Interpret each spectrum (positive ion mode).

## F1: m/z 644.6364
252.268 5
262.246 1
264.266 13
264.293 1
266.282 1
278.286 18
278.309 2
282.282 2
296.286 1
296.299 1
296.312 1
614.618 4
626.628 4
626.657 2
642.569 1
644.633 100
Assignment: C43H82NO2+; most likely C43H83NO3 as [M+H-H2O]+. No structure assigned. This scan alone may not settle the call. Confidence 0.92. RT = 8.6 min.
Assigned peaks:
- 252.268: C17H34N+
- 278.286: C19H36N+
- 626.628: C43H80NO+ (loss of H2O)
- 644.633: precursor

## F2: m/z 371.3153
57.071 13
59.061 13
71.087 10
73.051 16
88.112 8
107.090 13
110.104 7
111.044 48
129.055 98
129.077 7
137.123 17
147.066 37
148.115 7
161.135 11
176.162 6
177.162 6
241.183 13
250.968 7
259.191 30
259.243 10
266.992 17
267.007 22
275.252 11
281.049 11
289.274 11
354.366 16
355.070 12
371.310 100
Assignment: Low-mass fragments fit 129.055 C6H9O3+, 88.112 C5H14N+, 59.061 C2H7N2+, 57.071 C4H9+. Tentative formulas, best first: C22H43O4+ (score 0.40, explains 44%). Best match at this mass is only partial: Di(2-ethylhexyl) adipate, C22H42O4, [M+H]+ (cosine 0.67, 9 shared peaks). RT = 8.7 min

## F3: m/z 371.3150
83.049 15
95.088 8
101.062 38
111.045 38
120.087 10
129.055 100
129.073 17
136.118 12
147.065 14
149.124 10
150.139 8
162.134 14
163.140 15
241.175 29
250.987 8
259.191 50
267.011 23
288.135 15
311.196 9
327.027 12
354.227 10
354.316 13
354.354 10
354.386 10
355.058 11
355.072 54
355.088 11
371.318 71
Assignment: Low-mass fragments fit 129.055 C6H9O3+. RT = 9.1 min

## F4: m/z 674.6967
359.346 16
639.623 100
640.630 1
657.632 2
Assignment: Likely inorganic or metal-containing ion. Confidence 0.80. RT = 9.2 min

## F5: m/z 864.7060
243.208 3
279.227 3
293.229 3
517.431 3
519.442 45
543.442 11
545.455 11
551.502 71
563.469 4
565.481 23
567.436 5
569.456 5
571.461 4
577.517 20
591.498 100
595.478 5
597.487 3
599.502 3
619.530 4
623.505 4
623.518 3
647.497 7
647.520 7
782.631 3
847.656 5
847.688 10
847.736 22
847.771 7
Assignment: C55H94NO6+; most likely C55H90O6 as [M+NH4]+. No structure assigned. This scan alone may not settle the call. Confidence 0.73. RT = 9.5 min.
Assigned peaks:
- 519.442: C33H59O4+
- 543.442: C35H59O4+
- 551.502: C35H67O4+
- 563.469: C35H63O5+
- 569.456: C37H61O4+
- 591.498: C37H67O5+
- 847.688: C55H91O6+ (loss of NH3)

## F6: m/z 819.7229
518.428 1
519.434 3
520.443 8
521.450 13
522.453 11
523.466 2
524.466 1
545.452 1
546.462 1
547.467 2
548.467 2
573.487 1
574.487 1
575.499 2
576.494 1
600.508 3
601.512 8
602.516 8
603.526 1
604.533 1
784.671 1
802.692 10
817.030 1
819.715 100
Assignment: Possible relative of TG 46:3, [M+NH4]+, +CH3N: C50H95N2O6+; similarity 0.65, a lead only. RT = 9.7 min

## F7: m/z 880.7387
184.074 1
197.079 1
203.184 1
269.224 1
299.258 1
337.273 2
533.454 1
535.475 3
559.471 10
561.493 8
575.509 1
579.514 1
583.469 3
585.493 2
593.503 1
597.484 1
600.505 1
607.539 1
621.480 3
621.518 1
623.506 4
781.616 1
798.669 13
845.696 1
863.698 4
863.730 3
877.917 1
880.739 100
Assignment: Tentative composition C56H98NO6+. Confidence 0.60. RT = 9.9 min.
Assigned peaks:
- 299.258: C18H35O3+
- 535.475: C34H63O4+
- 559.471: C36H63O4+
- 561.493: C39H63NO+•
- 579.514: C40H67O2+
- 585.493: C38H65O4+
- 621.480: C40H63NO4+•
- 623.506: C41H67O4+
- 880.739: precursor

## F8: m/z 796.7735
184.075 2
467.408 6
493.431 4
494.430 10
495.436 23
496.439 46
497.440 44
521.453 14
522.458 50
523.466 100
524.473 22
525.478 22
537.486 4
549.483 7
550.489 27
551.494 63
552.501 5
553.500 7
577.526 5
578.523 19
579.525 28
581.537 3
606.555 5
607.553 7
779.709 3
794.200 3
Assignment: Tentative composition C50H102NO5+. This scan alone may not settle the call. RT = 10.1 min

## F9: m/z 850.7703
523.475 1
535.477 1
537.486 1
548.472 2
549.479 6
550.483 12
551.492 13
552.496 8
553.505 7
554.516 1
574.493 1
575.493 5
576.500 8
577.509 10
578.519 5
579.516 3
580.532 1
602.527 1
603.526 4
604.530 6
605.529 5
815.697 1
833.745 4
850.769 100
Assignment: Mass differences fit NH3 to 833.745. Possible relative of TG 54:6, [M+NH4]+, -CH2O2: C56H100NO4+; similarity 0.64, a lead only. RT = 10.2 min

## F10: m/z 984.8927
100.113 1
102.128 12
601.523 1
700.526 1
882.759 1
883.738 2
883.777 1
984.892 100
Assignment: Tentative composition C63H118NO6+. Likely class: Glycerolipids. Confidence 0.87. RT = 10.5 min.
Assigned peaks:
- 601.523: C39H69O4+
- 883.777: C57H103O6+ (loss of C6H15N)
- 984.892: precursor

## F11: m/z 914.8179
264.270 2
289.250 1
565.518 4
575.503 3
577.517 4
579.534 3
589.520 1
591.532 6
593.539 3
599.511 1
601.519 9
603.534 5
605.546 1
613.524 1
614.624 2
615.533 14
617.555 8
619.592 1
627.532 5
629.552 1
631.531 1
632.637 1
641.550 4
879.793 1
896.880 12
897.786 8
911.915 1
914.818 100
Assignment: The ion is C58H108NO6+. RT = 10.6 min

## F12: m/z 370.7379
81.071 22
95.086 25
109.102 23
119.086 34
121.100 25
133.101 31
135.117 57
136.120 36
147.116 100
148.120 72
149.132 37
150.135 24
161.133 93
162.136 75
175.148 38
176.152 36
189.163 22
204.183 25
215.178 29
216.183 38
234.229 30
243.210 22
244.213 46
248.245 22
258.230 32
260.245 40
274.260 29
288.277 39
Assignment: Low-mass fragments fit 161.133 C12H17+, 149.132 C11H17+, 147.116 C11H15+, 135.117 C10H15+, 133.101 C10H13+, 119.086 C9H11+, 109.102 C8H13+, 95.086 C7H11+. RT = 10.7 min

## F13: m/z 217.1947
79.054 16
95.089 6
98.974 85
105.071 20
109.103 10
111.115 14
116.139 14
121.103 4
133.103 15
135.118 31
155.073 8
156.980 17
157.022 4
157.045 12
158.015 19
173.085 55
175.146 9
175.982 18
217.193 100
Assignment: Low-mass fragments fit 105.071 C8H9+, 79.054 C6H7+. RT = 11.0 min

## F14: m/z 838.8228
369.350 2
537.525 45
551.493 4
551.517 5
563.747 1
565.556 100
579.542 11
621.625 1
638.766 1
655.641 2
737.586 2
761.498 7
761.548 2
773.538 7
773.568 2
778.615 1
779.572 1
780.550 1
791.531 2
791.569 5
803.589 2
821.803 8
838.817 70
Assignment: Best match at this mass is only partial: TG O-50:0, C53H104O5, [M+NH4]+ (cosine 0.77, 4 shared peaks). RT = 11.2 min

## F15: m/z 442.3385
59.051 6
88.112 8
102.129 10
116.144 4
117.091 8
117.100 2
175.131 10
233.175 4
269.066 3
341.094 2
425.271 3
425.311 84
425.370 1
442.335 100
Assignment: Mass differences fit NH3 to 425.311. Low-mass fragments fit 88.112 C5H14N+. RT = 13.3 min

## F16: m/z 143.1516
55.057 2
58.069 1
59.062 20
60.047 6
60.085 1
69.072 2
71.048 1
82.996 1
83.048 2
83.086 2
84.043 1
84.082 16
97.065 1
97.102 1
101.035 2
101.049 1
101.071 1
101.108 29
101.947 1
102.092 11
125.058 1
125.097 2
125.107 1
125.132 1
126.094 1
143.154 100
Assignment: No annotation. RT = 13.7 min

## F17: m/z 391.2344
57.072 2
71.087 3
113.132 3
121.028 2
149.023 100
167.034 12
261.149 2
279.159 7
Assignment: Tentative composition C19H35O8+. This spectrum alone may not be enough to confirm it. Confidence 0.58. RT = 13.8 min.
Assigned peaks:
- 149.023: C8H5O3+
- 167.034: C8H7O4+
- 279.159: C16H23O4+ (loss of C3H12O4)

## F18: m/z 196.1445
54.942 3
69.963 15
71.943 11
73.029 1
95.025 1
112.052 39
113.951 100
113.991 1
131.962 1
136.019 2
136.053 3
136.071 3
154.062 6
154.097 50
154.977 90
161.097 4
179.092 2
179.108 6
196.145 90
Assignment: Mass differences fit C3H6 to 154.097. Low-mass fragments fit 154.097 C7H12N3O+. RT = 13.9 min

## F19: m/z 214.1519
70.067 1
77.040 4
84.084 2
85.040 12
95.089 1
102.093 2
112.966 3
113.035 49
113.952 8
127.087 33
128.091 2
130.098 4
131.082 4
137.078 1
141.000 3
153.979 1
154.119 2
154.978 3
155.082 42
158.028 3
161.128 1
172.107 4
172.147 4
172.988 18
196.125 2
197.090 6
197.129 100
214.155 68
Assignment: Unknown. RT = 14.2 min

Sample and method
Source: Homo sapiens
Material: plasma
Data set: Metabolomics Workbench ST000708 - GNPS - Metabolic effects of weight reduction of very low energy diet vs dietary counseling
